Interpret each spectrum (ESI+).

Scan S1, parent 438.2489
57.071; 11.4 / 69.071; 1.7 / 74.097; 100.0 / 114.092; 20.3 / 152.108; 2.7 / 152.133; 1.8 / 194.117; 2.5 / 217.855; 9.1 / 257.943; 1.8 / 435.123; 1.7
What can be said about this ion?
Small ions: 114.092 C6H12NO+, 74.097 C4H12N+. Formula candidates: C23H36NO7+ 0.72. Observed at 5.4 min.

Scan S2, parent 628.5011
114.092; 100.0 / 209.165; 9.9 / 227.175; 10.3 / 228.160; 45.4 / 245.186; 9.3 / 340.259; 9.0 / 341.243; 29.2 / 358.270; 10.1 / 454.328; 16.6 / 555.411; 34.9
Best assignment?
Small ions: 114.092 C6H12NO+. Observed at 5.6 min.

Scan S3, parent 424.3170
74.097; 40.7 (C4H12N+) / 96.081; 5.9 (C6H10N+) / 114.092; 100.0 (C6H12NO+) / 170.154; 5.8 (C10H20NO+) / 198.149; 7.9 (C11H20NO2+) / 209.165; 5.7 (C12H21N2O+) / 210.149; 9.5 (C12H20NO2+) / 227.176; 4.9 (C12H23N2O2+) / 228.160; 29.3 (C12H22NO3+) / 341.244; 14.3 (C18H33N2O4+ (C5H9N lost))
Best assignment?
Ion formula probably C23H42N3O4+. This ion alone may not settle the call. Observed at 5.6 min.

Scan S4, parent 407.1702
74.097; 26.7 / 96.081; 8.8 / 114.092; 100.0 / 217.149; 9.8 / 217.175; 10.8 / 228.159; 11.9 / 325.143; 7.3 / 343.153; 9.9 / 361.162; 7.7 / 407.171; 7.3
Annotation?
Ion formula probably C21H27O8+. A better scan would help confirm this. Much of the strong signal is not assigned to this ion. Observed at 5.6 min.

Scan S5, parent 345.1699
74.097; 61.1 / 114.092; 100.0 / 118.042; 29.8 (C8H6O+•) / 171.116; 25.1 / 197.132; 26.5 (C15H17+) / 214.100; 82.6 (C14H14O2+•) / 281.154; 31.5 (C19H21O2+ (CH2O2 + H2O lost)) / 299.164; 31.4 (C19H23O3+ (CH2O2 lost)) / 327.162; 35.1 / 345.170; 81.4 (C20H25O5+ precursor)
Identity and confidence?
Composition C20H25O5+; not identified further. Observed at 5.4 min.

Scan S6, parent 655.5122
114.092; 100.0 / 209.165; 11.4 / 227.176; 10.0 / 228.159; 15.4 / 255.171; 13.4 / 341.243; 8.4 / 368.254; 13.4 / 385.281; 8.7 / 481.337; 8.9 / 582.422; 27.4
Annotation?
Small ions: 114.092 C6H12NO+. Observed at 5.6 min.

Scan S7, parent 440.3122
74.097; 30.7 (C4H12N+) / 96.081; 9.1 (C6H10N+) / 112.076; 8.3 (C6H10NO+) / 114.092; 100.0 (C6H12NO+) / 132.102; 8.3 (C6H14NO2+) / 208.133; 18.4 (C12H18NO2+) / 225.160; 7.3 (C12H21N2O2+) / 226.144; 5.0 (C12H20NO3+) / 228.159; 6.3 (C12H22NO3+) / 243.170; 7.3 (C12H23N2O3+)
Annotation?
Ion formula probably C23H42N3O5+. Observed at 5.4 min.

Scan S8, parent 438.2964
57.071; 8.5 (C4H9+) / 74.097; 100.0 (C4H12N+) / 84.081; 19.0 (C5H10N+) / 96.081; 3.2 / 114.092; 42.1 (C6H12NO+) / 180.138; 5.2 (C11H18NO+) / 210.149; 6.1 (C12H20NO2+) / 228.160; 22.6 (C12H22NO3+) / 238.145; 11.6 (C13H20NO3+) / 293.222; 6.0 (C17H29N2O2+)
Annotation?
C23H40N3O5+; most likely C23H39N3O5 as [M+H]+. No structure assigned. A better scan would help confirm this. Observed at 5.6 min.

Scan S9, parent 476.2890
96.081; 4.2 (C6H10N+) / 113.108; 3.1 / 114.092; 100.0 (C6H12NO+) / 132.102; 3.7 / 209.165; 3.0 / 227.176; 7.0 (C12H23N2O2+) / 228.160; 22.5 (C12H22NO3+) / 245.186; 7.6 (C12H25N2O3+) / 340.260; 3.2 / 341.244; 10.8 (C18H33N2O4+)
Identity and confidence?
Ion formula probably C23H43ClN3O5+. Observed at 5.5 min.
Ranked candidates for C23H42ClN3O5 [M+H]+: O=C(O)CCCCCNC(=O)CCCCCNC(=O)CCCCCNC(=O)CCCCCl (in silico): 0.15; none of these: 0.85

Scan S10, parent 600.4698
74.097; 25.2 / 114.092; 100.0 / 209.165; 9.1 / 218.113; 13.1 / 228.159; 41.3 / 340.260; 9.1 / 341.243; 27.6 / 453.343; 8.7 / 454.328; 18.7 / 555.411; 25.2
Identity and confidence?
Small ions: 114.092 C6H12NO+, 74.097 C4H12N+. Observed at 5.6 min.

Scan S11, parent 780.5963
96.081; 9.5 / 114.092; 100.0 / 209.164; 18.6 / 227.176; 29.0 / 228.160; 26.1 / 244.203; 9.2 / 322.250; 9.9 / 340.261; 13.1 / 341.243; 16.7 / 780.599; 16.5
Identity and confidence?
Small ions: 114.092 C6H12NO+, 96.081 C6H10N+. Observed at 5.5 min.

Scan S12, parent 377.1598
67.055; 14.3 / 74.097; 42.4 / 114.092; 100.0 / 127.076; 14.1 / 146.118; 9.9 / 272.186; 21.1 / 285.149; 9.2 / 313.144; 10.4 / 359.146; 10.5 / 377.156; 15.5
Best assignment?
C20H25O7+; most likely C20H24O7 as [M+H]+. No structure assigned. Much of the strong signal is not assigned to this ion. Observed at 5.5 min.

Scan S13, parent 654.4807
74.097; 11.9 (C4H12N+) / 100.076; 10.7 (C5H10NO+) / 114.092; 100.0 (C6H12NO+) / 209.165; 11.1 (C12H21N2O+) / 214.144; 23.3 (C11H20NO3+) / 228.159; 16.8 / 303.331; 10.1 / 327.227; 10.1 (C15H29N5O3+•) / 341.242; 13.7 / 344.254; 10.0
What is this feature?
Ion formula probably C34H64N5O7+. Observed at 5.5 min.

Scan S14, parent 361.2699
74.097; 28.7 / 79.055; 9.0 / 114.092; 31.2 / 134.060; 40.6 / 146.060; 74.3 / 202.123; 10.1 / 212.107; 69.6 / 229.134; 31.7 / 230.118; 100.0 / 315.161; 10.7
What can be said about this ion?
Small ions: 146.060 C9H8NO+, 114.092 C6H12NO+, 79.055 C6H7+, 74.097 C4H12N+. Observed at 5.4 min.

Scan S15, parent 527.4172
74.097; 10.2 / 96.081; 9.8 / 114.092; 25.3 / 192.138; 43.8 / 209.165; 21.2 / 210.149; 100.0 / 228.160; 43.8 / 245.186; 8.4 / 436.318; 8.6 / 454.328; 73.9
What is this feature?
Small ions: 114.092 C6H12NO+, 96.081 C6H10N+, 74.097 C4H12N+. Formula candidates: C28H55N4O5+ 0.18. Observed at 5.4 min.

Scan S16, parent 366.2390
57.071; 9.2 (C4H9+) / 74.097; 100.0 (C4H12N+) / 105.034; 13.2 (C7H5O+) / 114.092; 3.5 / 133.101; 1.3 / 191.070; 17.8 (C11H11O3+) / 216.866; 4.8 / 216.894; 3.2 / 276.124; 3.9 / 303.324; 1.8
Which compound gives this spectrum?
Ion formula probably C19H32N3O4+. This ion alone may not settle the call. Observed at 5.6 min.

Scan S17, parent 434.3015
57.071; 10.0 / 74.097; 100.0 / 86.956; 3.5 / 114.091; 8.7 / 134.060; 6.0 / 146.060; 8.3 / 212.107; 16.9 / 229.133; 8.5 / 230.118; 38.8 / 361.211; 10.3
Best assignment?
Small ions: 146.060 C9H8NO+, 114.091 C6H12NO+, 74.097 C4H12N+, 57.071 C4H9+. Observed at 5.5 min.

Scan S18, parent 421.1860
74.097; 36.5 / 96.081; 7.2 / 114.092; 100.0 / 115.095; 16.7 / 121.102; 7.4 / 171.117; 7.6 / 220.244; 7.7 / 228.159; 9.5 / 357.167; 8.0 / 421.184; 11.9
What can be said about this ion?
Ion formula probably C22H29O8+. This ion alone may not settle the call. Much of the strong signal is not assigned to this ion. Observed at 5.7 min.

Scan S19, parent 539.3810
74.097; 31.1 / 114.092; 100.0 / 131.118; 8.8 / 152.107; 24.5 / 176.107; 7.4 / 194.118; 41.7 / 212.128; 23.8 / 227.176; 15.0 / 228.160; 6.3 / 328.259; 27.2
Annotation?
Small ions: 152.107 C9H14NO+, 131.118 C6H15N2O+, 114.092 C6H12NO+, 74.097 C4H12N+. Observed at 5.4 min.

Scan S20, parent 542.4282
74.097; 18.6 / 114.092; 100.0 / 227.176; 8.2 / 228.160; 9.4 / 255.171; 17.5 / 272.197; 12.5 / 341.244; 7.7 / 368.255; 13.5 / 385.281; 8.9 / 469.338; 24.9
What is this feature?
Small ions: 114.092 C6H12NO+, 74.097 C4H12N+. Observed at 5.4 min.

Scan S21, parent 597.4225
95.050; 25.2 (C6H7O+) / 96.081; 52.4 (C6H10N+) / 114.092; 100.0 (C6H12NO+) / 208.133; 64.4 (C12H18NO2+) / 227.175; 15.0 (C12H23N2O2+) / 228.160; 63.7 (C12H22NO3+) / 245.187; 12.9 (C12H25N2O3+) / 341.244; 31.0 (C18H33N2O4+) / 358.270; 12.4 (C18H36N3O4+) / 565.396; 20.1 (C30H53N4O6+ (CH4O lost))
What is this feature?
Ion formula probably C31H57N4O7+. Observed at 5.3 min.

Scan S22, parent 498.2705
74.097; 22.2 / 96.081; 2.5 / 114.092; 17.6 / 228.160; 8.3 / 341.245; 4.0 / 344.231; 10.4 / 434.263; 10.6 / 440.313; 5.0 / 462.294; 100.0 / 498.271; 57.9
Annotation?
Small ions: 114.092 C6H12NO+, 74.097 C4H12N+. Observed at 5.5 min.

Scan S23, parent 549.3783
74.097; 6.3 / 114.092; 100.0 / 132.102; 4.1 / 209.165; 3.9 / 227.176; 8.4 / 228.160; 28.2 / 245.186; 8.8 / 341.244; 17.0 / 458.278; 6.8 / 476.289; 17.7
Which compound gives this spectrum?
Small ions: 114.092 C6H12NO+, 74.097 C4H12N+. Observed at 5.5 min.

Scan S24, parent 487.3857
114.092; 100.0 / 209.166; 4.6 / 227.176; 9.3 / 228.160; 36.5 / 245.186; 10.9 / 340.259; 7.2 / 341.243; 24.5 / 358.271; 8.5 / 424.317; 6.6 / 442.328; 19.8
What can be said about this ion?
Precursor loses C2H7N to 442.328. Small ions: 114.092 C6H12NO+. Formula candidates: C25H51N4O5+ 0.13. Observed at 5.3 min.

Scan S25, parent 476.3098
52.922; 3.0 / 57.071; 2.8 (C4H9+) / 74.097; 41.9 (C4H12N+) / 96.081; 4.6 (C6H10N+) / 114.092; 40.7 (C6H12NO+) / 115.095; 2.8 / 209.165; 3.7 (C12H21N2O+) / 218.267; 4.3 / 303.332; 3.3 / 476.310; 100.0 (C24H43N3NaO5+ precursor)
What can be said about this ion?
C24H43N3NaO5+; most likely C24H43N3O5 as [M+Na]+. No structure assigned. This ion alone may not settle the call. Observed at 5.4 min.

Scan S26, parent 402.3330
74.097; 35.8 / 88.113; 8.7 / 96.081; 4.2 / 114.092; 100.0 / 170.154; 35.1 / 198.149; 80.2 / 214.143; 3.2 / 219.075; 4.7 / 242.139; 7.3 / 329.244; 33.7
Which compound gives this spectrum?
Small ions: 170.154 C10H20NO+, 114.092 C6H12NO+, 88.113 C5H14N+, 74.097 C4H12N+. Formula candidates: C21H44N3O4+ 0.12. Observed at 5.4 min.

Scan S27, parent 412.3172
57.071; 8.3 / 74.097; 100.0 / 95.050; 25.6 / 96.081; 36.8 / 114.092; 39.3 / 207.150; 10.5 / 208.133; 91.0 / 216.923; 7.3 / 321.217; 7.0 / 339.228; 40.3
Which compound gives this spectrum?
Formula candidates: C22H42N3O4+ 0.59. Top candidate: [M+H]+ of C22H41N3O4. Under C22H42N3O4+: peaks explained: 339.228 C18H31N2O4+, 208.133 C12H18NO2+, 207.150 C12H19N2O+, 114.092 C6H12NO+, 96.081 C6H10N+, 95.050 C6H7O+, 74.097 C4H12N+, 57.071 C4H9+. Observed at 5.4 min.

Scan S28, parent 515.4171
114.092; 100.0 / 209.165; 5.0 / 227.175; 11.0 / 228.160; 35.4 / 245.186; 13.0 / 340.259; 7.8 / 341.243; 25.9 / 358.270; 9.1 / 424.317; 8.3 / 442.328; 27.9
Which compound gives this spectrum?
Small ions: 114.092 C6H12NO+. Formula candidates: C27H55N4O5+ 0.09. Observed at 5.3 min.

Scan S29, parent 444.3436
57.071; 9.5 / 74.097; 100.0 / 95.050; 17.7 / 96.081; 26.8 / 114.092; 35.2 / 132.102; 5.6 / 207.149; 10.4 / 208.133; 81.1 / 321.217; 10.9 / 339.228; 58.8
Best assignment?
Small ions: 132.102 C6H14NO2+, 114.092 C6H12NO+, 96.081 C6H10N+, 95.050 C6H7O+, 74.097 C4H12N+. Formula candidates: C23H46N3O5+ 0.43. Observed at 5.4 min.

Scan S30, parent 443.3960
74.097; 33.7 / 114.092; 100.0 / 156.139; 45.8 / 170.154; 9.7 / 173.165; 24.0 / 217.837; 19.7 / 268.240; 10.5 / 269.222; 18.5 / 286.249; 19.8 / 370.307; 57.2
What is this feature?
Small ions: 173.165 C9H21N2O+, 170.154 C10H20NO+, 156.139 C9H18NO+, 114.092 C6H12NO+, 74.097 C4H12N+. Formula candidates: C24H51N4O3+ 0.14. Observed at 5.5 min.

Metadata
Source given for the study: environmental samples
MS platform: Q Exactive HF
Preparation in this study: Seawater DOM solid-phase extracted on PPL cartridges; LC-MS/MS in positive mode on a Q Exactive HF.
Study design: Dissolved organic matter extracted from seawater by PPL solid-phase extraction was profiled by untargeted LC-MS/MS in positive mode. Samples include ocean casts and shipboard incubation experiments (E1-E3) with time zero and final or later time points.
Method: LC-MS/MS positive mode, Q Exactive HF
Setting: incubation experiment E2
Material: seawater dissolved organic matter
Extract: PPL solid-phase extraction
Dataset: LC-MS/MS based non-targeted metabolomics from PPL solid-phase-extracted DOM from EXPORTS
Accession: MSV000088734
